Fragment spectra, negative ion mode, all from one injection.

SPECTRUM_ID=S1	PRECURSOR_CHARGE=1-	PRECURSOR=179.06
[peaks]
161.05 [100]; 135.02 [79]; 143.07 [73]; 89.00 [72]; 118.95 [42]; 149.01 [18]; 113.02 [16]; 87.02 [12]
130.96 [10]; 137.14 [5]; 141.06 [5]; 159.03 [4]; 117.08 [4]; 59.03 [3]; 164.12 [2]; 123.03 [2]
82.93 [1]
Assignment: Tentative composition C6H11O6-. This ion alone may not settle the call. Eluted at 44 s. CE 35.

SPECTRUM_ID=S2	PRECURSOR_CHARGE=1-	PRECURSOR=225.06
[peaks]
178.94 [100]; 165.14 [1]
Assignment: Tentative composition C7H13O8-. This scan alone may not settle the call. Eluted at 45 s. CE 35.

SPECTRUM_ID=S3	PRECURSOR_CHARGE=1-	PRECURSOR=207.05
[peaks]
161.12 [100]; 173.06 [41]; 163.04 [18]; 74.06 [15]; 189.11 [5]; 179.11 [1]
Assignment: Tentative composition C7H11O7-. This ion alone may not settle the call. Eluted at 56 s. CE 35.

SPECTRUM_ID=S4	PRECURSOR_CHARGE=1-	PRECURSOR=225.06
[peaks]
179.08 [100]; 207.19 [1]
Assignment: Tentative composition C7H13O8-. This scan alone may not settle the call. Eluted at 91 s. CE 35.

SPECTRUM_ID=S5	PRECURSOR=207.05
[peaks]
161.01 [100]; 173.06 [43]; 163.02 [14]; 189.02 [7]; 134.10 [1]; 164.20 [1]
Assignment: Tentative composition C7H11O7-. This ion alone may not settle the call. (p = 0.85). Eluted at 118 s. CE 35.

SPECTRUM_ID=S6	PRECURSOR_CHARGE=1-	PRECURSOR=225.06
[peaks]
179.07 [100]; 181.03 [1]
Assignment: Tentative composition C7H13O8-. This scan alone may not settle the call. Eluted at 146 s. CE 35.

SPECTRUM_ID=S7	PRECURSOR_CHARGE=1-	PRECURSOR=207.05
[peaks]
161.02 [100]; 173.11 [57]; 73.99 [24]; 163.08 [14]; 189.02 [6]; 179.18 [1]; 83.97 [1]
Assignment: Tentative composition C7H11O7-. This scan alone may not settle the call. Eluted at 191 s. CE 35.

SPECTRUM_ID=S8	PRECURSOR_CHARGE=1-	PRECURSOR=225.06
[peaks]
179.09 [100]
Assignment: Tentative composition C7H13O8-. This ion alone may not settle the call. Eluted at 205 s. CE 35.

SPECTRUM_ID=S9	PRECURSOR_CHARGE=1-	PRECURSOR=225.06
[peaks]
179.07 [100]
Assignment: Tentative composition C7H13O8-. This scan alone may not settle the call. Eluted at 226 s. CE 35.

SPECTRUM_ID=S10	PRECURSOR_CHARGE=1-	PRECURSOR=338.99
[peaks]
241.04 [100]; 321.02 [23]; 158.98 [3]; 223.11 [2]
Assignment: Tentative composition C6H13O12P2-. This scan alone may not settle the call. Eluted at 314 s. CE 35.

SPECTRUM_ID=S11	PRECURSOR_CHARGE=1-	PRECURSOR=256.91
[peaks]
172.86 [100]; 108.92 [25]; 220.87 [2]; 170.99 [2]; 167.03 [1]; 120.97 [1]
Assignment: Reads as inorganic or metal-containing ion. (p = 0.65). Eluted at 343 s. CE 35.

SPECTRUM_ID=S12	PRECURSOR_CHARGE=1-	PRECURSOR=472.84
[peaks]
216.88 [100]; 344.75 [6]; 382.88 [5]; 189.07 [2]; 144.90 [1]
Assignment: Reads as inorganic or metal-containing ion. (p = 0.65). Eluted at 348 s. CE 35.

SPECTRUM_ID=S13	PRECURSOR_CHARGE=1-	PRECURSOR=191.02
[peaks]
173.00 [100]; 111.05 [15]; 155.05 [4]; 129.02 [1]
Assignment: Tentative composition C6H7O7-. Eluted at 427 s. CE 35.

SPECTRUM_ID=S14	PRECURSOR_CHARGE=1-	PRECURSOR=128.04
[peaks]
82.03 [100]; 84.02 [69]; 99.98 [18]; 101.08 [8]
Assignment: Tentative composition C5H6NO3-. Eluted at 607 s. CE 35.

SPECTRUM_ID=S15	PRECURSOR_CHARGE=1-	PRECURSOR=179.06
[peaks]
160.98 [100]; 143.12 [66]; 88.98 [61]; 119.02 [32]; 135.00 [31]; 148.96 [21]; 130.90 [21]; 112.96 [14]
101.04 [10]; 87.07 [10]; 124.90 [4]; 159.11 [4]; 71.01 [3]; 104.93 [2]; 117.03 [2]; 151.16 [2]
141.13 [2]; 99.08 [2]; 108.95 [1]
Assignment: Tentative composition C6H11O6-. This ion alone may not settle the call. Eluted at 1015 s. CE 35.

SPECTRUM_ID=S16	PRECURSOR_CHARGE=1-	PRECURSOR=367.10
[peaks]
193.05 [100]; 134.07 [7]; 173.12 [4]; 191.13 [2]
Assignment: Ion formula C17H19O9-; adduct and structure open. This scan alone may not settle the call. Eluted at 1148 s. CE 35.

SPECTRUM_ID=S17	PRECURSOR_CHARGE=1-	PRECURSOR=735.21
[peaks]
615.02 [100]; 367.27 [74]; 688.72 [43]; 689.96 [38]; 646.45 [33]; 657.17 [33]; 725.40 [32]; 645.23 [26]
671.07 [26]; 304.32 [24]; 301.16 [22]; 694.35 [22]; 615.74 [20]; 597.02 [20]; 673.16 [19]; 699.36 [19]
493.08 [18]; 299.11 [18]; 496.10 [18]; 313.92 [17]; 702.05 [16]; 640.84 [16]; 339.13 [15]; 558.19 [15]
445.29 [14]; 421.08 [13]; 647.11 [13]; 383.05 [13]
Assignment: Ion formula C34H39O18-; adduct and structure open. This ion alone may not settle the call. Eluted at 1150 s. CE 35.

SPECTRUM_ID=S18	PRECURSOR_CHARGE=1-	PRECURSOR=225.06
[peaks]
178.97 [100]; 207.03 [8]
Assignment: Tentative composition C7H13O8-. This scan alone may not settle the call. Eluted at 1284 s. CE 35.

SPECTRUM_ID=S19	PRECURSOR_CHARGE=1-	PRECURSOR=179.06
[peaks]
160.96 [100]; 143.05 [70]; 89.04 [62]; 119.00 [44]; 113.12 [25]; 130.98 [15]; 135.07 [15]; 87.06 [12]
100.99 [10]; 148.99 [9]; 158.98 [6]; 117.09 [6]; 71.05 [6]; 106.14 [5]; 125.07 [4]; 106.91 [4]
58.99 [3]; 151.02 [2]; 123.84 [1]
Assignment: Tentative composition C6H11O6-. This scan alone may not settle the call. Eluted at 1378 s. CE 35.

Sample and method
Listed for the study as a whole: Jatropha curcas, blank sample
Instrument: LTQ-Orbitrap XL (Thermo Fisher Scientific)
Sample: isolate: KDRI2022_SE15_JC0004; dev stage: stage 4; tissue: fruit; organism: Jatropha curcas
Dataset: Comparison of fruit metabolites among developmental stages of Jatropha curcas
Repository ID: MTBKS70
